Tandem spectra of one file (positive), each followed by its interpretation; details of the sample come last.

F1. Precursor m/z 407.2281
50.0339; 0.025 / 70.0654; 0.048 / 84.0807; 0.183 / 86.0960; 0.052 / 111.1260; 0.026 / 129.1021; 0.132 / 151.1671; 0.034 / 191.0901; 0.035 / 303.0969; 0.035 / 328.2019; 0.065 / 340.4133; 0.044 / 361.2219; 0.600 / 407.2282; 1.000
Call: Tentative composition C20H31N4O5+. This spectrum alone may not be enough to confirm it. Eluted at 149 s.
Fragment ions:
  m/z 70.0654 C4H8N+
  m/z 84.0807 C5H10N+
  m/z 86.0960 C5H12N+
  m/z 129.1021 C6H13N2O+
  m/z 328.2019 C19H26N3O2+ (CH5NO3 lost)
  m/z 361.2219 C19H29N4O3+ (CH2O2 lost)
  m/z 407.2282 C20H31N4O5+ (precursor)
Candidates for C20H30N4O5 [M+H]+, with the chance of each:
  Ile-Gln-Phe, CCC(C)C(N)C(=O)NC(CCC(N)=O)C(=O)NC(Cc1ccccc1)C(=O)O: 0.22
  Leu-Gln-Phe, CC(C)CC(N)C(=O)NC(CCC(N)=O)C(=O)NC(Cc1ccccc1)C(=O)O: 0.07
  something else: 0.71

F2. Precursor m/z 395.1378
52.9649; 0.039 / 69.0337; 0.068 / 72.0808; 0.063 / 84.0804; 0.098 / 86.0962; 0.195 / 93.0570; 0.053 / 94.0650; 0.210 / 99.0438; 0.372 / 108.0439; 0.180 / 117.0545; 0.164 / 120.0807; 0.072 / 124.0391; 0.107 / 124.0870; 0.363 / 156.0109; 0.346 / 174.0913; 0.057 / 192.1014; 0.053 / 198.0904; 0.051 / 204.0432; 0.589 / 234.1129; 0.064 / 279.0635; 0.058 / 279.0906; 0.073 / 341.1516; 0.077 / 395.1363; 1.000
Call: Ion C17H23N4O5S+, likely [M+H]+ of C17H22N4O5S; structure open. Class: Benzene and substituted derivatives. A better scan would help confirm this. Eluted at 146 s.
Fragment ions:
  m/z 69.0337 C4H5O+
  m/z 72.0808 C4H10N+
  m/z 84.0804 C5H10N+
  m/z 86.0962 C5H12N+
  m/z 94.0650 C6H8N+
  m/z 99.0438 C5H7O2+
  m/z 108.0439 C6H6NO+
  m/z 117.0545 C5H9O3+
  m/z 120.0807 C8H10N+
  m/z 124.0391 C6H6NO2+
  m/z 124.0870 C6H10N3+
  m/z 156.0109 C6H6NO2S+
  m/z 174.0913 C11H12NO+
  m/z 192.1014 C11H14NO2+
  m/z 234.1129 C13H16NO3+
  m/z 279.0906 C12H15N4O2S+
  m/z 395.1363 C17H23N4O5S+ (precursor)

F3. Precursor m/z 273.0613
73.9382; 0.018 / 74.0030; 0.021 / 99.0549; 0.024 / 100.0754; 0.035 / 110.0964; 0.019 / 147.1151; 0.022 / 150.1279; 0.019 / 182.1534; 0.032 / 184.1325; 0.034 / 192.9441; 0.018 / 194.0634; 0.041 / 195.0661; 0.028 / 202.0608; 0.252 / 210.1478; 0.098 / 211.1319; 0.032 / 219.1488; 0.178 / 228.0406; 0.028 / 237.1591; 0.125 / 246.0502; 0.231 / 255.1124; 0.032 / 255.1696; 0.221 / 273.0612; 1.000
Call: Tentative composition C12H9N4O4+. A better scan would help confirm this. Eluted at 147 s.

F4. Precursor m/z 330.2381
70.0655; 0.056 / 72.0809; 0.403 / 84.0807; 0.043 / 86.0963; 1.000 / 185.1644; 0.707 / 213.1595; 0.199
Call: Ion C16H32N3O4+, likely [M+H]+ of C16H31N3O4; structure open. Eluted at 146 s.
Fragment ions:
  m/z 70.0655 C4H8N+
  m/z 72.0809 C4H10N+
  m/z 84.0807 C5H10N+
  m/z 86.0963 C5H12N+
  m/z 185.1644 C10H21N2O+
  m/z 213.1595 C11H21N2O2+
Candidates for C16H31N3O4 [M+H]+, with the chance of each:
  Leu-Val-Val, CC(C)CC(N)C(=O)NC(C(=O)NC(C(=O)O)C(C)C)C(C)C: 0.11
  Ile-Val-Val, CCC(C)C(N)C(=O)NC(C(=O)NC(C(=O)O)C(C)C)C(C)C: 0.05
  Val-Ile-Val, CCC(C)C(NC(=O)C(N)C(C)C)C(=O)NC(C(=O)O)C(C)C: 0.05
  Val-Leu-Val, CC(C)CC(NC(=O)C(N)C(C)C)C(=O)NC(C(=O)O)C(C)C: 0.03
  something else: 0.76

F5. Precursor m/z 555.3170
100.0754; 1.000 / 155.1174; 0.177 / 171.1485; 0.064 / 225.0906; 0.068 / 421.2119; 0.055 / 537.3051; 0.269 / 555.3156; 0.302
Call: Tentative composition C30H43N4O6+. A better scan would help confirm this. Eluted at 148 s.
Fragment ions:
  m/z 100.0754 C5H10NO+
  m/z 155.1174 C8H15N2O+
  m/z 171.1485 C9H19N2O+
  m/z 225.0906 C15H13O2+
  m/z 421.2119 C25H29N2O4+
  m/z 537.3051 C30H41N4O5+ (H2O lost)
  m/z 555.3156 C30H43N4O6+ (precursor)

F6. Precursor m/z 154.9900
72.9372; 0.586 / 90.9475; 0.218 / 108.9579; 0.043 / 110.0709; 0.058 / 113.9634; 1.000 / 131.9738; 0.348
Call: Likely inorganic or metal-containing ion. Eluted at 150 s.

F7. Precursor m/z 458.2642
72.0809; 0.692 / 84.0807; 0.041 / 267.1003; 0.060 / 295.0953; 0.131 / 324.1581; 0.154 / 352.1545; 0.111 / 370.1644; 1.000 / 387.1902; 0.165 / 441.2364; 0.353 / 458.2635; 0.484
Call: Ion C25H36N3O5+, likely [M+H]+ of C25H35N3O5; structure open. A better scan would help confirm this. Eluted at 147 s.
Fragment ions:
  m/z 72.0809 C4H10N+
  m/z 84.0807 C5H10N+
  m/z 267.1003 C17H15O3+
  m/z 324.1581 C20H22NO3+
  m/z 370.1644 C21H24NO5+ (C4H12N2 lost)
  m/z 387.1902 C21H27N2O5+ (C4H9N lost)
  m/z 441.2364 C25H33N2O5+ (NH3 lost)
  m/z 458.2635 C25H36N3O5+ (precursor)

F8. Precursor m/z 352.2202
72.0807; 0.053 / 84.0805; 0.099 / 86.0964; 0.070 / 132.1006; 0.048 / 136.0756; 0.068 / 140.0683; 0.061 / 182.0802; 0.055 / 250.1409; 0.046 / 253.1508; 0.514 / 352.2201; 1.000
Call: Ion C16H31N3NaO4+, likely [M+Na]+ of C16H31N3O4; structure open. Eluted at 146 s.
Fragment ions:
  m/z 72.0807 C4H10N+
  m/z 84.0805 C5H10N+
  m/z 86.0964 C5H12N+
  m/z 136.0756 C8H10NO+
  m/z 140.0683 C5H11NNaO2+
  m/z 182.0802 C9H12NO3+
  m/z 250.1409 C12H21NNaO3+
  m/z 253.1508 C11H22N2NaO3+ (C5H9NO lost)
  m/z 352.2201 C16H31N3NaO4+ (precursor)
Candidates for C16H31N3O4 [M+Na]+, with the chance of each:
  Val-Ile-Val, CCC(C)C(NC(=O)C(N)C(C)C)C(=O)NC(C(=O)O)C(C)C: 0.13
  Ile-Val-Val, CCC(C)C(N)C(=O)NC(C(=O)NC(C(=O)O)C(C)C)C(C)C: 0.09
  Val-Leu-Val, CC(C)CC(NC(=O)C(N)C(C)C)C(=O)NC(C(=O)O)C(C)C: 0.04
  something else: 0.74

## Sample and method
Organism or sample type: Mus musculus
Mass spectrometer: Q Exactive
Study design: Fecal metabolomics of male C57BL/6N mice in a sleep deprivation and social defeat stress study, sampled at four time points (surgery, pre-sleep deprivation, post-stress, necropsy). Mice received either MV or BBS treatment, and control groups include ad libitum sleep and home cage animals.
Extract: methanol-water (1:1)
Latitude and longitude as deposited: 42.06 N, 87.67 W
Treatment: BBS (control)
Material: stool
Time: post stress
Method: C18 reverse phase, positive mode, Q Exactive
Strain: C57BL/6N
Sleep: ad libitum
Data set: ONR Primary - Stool
